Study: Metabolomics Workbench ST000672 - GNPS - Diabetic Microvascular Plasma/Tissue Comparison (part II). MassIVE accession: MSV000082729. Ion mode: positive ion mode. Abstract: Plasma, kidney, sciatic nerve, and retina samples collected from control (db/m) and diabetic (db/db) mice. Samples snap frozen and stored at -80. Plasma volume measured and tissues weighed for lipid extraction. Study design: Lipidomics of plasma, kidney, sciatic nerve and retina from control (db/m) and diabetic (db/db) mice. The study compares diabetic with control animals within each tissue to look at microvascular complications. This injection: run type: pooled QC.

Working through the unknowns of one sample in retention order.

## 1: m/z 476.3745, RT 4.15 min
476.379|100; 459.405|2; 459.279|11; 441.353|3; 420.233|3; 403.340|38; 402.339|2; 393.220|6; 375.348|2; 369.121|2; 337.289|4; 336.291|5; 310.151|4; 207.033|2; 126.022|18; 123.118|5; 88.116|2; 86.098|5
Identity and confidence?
Tentative composition C26H54NO4S+.

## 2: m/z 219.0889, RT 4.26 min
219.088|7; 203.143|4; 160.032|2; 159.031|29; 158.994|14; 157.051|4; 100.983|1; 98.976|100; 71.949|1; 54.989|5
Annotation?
Reads as metal adduct ion.

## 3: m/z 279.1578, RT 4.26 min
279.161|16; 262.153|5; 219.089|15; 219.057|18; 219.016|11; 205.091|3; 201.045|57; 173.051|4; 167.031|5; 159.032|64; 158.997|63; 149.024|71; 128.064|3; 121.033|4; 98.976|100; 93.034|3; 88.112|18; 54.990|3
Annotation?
Reads as calcium adduct ion (CaC10H27N2O4+).

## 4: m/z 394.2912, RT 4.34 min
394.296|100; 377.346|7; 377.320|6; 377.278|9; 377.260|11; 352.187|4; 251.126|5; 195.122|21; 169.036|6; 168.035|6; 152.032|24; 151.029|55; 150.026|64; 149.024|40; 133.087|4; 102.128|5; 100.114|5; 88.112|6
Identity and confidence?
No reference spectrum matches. No confident formula. Small ions: 102.128 C6H16N+, 88.112 C5H14N+.

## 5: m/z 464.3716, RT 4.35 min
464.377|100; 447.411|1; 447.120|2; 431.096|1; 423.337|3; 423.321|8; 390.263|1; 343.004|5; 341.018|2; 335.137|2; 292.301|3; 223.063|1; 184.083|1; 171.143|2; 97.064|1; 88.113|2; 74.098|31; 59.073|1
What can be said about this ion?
Tentative composition C28H50NO4+.
Assigned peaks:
- m/z 74.098 C4H12N+
- m/z 88.113 C5H14N+
- m/z 292.301 C20H38N+
- m/z 464.377 C28H50NO4+ (precursor)

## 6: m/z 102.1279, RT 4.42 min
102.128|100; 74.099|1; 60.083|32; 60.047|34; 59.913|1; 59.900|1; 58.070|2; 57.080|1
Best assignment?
Tentative composition C6H16N+.

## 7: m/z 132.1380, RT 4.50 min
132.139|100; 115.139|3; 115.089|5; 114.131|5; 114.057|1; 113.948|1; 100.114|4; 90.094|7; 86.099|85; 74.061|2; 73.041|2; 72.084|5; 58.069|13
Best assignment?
Ion formula C7H18NO+; adduct and structure open. This scan alone may not settle the call.

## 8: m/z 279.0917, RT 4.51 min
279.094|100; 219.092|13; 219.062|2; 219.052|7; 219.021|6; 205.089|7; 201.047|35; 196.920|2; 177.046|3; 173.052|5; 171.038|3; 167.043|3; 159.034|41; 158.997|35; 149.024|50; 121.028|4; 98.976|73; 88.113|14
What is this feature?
Reads as metal adduct ion.

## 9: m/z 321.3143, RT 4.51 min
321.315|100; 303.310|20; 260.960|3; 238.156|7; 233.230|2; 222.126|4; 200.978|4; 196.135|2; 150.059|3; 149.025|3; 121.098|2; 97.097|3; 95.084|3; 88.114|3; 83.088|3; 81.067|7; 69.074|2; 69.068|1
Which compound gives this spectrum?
Ion formula C22H41O+; adduct and structure open. This scan alone may not settle the call.

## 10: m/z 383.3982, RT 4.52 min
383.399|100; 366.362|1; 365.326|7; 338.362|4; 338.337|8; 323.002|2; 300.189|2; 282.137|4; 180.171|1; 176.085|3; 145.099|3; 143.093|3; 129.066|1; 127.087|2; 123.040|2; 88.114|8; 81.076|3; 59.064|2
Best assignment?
Tentative composition C24H51N2O+. This scan alone may not settle the call.

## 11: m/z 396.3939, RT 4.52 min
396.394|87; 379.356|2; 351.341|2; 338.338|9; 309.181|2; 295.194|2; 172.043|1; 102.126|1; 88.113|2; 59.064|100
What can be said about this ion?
Tentative composition C24H50N3O+. Another ion of the same compound would help confirm this. Much of the strong signal is not assigned to this ion.

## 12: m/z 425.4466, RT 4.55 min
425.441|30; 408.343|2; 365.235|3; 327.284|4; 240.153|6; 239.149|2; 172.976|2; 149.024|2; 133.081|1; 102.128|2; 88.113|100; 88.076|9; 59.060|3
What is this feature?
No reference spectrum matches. Tentative formulas, best first: C27H57N2O+ (score 0.40, explains 55%). Small ions: 88.113 C5H14N+, 88.076 C4H10NO+.

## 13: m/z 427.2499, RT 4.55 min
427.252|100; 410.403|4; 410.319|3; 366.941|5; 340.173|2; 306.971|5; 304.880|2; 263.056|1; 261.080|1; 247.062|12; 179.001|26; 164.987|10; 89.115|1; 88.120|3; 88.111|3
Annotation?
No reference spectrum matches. Tentative formulas, best first: C26H36ClN2O+ (score 0.28, explains 55%). Small ions: 88.111 C5H14N+.

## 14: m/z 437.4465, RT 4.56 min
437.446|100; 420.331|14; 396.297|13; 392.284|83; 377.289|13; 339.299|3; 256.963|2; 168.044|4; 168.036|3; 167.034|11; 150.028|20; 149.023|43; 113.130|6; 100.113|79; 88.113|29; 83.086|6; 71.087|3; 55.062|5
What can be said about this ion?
C28H57N2O+; most likely C28H56N2O as [M+H]+. No structure assigned.

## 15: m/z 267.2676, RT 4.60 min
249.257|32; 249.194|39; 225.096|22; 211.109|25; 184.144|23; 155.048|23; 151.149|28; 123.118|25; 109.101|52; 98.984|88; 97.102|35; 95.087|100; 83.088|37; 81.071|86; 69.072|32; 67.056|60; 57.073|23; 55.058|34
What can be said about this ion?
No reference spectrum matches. No confident formula. Small ions: 151.149 C11H19+, 123.118 C9H15+, 109.101 C8H13+, 97.102 C7H13+, 95.087 C7H11+, 81.071 C6H9+.

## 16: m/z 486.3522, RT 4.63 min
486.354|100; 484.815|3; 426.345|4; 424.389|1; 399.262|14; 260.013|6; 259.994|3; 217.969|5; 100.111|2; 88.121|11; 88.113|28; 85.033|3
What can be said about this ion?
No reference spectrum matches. No confident formula. Small ions: 100.111 C6H14N+, 88.113 C5H14N+.

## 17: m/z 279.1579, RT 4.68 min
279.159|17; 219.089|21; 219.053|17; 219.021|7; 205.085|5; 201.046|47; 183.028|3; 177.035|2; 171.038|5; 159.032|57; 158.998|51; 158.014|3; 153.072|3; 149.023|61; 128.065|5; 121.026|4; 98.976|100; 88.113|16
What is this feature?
Reads as calcium adduct ion (CaC10H27N2O4+).

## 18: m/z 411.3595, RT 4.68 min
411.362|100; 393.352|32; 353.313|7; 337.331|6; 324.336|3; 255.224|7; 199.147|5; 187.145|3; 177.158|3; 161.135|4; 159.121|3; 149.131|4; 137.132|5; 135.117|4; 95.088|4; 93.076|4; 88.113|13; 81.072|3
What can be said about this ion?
Tentative composition C29H47O+.

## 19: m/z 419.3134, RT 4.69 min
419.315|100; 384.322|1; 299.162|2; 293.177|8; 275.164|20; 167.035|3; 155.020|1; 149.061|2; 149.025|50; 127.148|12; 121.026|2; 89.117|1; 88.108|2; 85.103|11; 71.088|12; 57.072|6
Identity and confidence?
[M+H]+ of C26H42O4; probably Diisononyl phthalate, CC(C)CCCCCCOC(=O)c1ccccc1C(=O)OCCCCCCC(C)C or a near isomer.
Chance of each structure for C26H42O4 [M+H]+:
- Diisononyl phthalate, CC(C)CCCCCCOC(=O)c1ccccc1C(=O)OCCCCCCC(C)C: 76%
- Bis(3,5,5-trimethylhexyl) phthalate, CC(CCOC(=O)c1ccccc1C(=O)OCCC(C)CC(C)(C)C)CC(C)(C)C: 8%
- none of these: 16%
Assigned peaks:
- m/z 127.148 C9H19+
- m/z 149.025 C8H5O3+
- m/z 149.061 C9H9O2+
- m/z 167.035 C8H7O4+
- m/z 275.164 C17H23O3+
- m/z 293.177 C17H25O4+
- m/z 419.315 C26H43O4+ (precursor)

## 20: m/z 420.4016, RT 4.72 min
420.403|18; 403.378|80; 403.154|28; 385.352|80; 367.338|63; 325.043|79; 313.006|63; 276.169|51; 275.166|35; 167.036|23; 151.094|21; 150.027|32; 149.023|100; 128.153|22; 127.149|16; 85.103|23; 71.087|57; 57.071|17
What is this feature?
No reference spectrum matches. No confident formula. Losses from the precursor: NH3 to 403.378. Small ions: 127.149 C9H19+, 57.071 C4H9+.

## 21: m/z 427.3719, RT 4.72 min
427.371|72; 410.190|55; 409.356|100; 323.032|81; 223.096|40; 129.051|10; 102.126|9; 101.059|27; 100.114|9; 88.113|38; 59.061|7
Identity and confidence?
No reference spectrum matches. No confident formula. Small ions: 88.113 C5H14N+, 59.061 C2H7N2+.

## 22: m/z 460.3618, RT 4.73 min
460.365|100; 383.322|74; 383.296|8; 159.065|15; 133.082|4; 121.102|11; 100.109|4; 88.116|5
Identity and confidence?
Ion formula C25H50NO6+; adduct and structure open. This scan alone may not settle the call.

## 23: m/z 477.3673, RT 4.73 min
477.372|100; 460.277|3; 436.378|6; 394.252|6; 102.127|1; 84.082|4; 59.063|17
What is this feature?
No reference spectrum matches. No confident formula. Small ions: 102.127 C6H16N+, 84.082 C5H10N+.

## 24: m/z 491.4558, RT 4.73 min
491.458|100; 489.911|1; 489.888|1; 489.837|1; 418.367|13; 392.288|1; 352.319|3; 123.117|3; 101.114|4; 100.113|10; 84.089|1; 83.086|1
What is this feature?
Tentatively CCCCCCCCCCCCCCCCCCC1CC(=O)N(C2CC(C)(C)NC(C)(C)C2)C1=O or a related isomer (C31H58N2O2, [M+H]+).
Chance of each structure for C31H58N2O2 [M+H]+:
- CCCCCCCCCCCCCCCCCCC1CC(=O)N(C2CC(C)(C)NC(C)(C)C2)C1=O: 70%
- none of these: 30%
Assigned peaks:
- m/z 83.086 C6H11+
- m/z 100.113 C6H14N+
- m/z 123.117 C9H15+
- m/z 352.319 C22H42NO2+
- m/z 418.367 C27H48NO2+ (C4H11N lost)
- m/z 491.458 C31H59N2O2+ (precursor)

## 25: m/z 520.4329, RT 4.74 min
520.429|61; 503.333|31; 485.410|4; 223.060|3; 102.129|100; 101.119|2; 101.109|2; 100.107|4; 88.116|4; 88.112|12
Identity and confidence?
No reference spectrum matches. No confident formula. Small ions: 102.129 C6H16N+, 88.112 C5H14N+.
